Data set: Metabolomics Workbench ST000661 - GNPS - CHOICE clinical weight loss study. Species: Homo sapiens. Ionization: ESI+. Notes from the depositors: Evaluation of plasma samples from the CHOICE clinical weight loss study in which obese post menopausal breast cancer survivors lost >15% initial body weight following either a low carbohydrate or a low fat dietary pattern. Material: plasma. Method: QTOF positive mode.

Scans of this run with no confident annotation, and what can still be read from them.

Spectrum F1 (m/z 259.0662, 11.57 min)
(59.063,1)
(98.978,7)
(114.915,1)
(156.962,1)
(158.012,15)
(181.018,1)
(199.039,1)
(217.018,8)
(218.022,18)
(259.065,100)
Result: Likely iron adduct ion: FeC13H17NO+.

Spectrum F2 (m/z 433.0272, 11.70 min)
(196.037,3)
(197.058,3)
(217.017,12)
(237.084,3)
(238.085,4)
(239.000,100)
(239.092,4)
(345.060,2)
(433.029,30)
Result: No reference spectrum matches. Ranked ion formulas (unconfirmed): C11H16N4NaO9P2+ (score 0.10, explains 100%).

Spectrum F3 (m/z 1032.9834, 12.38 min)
(477.233,1)
(577.518,24) C37H69O4+
(729.517,1)
(733.706,24) C48H93O4+
(759.722,29) C50H95O4+
(761.740,1)
(983.775,2)
(999.804,3)
(1015.830,1)
(1032.989,100) C66H130NO6+ (precursor)
Result: Tentative composition C66H130NO6+.

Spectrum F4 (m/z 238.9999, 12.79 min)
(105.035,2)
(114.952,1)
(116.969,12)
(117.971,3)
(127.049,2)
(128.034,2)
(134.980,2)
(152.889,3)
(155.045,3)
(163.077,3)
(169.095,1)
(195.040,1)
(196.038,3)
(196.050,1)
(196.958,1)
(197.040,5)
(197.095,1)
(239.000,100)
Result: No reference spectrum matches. Formula: undetermined.

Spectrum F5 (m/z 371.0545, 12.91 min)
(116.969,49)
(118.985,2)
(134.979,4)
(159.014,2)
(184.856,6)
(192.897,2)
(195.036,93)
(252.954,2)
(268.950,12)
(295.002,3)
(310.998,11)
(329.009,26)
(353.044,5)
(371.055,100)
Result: Reads as metal adduct ion.

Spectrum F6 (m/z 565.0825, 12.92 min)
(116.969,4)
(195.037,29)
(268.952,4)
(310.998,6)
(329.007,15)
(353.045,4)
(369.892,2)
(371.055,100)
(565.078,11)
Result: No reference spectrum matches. Ranked ion formulas (unconfirmed): C16H27N2O16P2+ (score 0.18, explains 89%).

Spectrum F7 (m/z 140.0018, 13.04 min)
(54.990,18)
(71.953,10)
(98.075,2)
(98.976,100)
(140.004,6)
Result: Reads as inorganic or metal-containing ion.

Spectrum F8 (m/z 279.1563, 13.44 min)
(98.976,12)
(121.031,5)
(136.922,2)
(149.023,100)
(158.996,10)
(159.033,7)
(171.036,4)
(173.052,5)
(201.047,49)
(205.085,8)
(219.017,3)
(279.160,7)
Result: Likely calcium adduct ion: CaC10H27N2O4+.
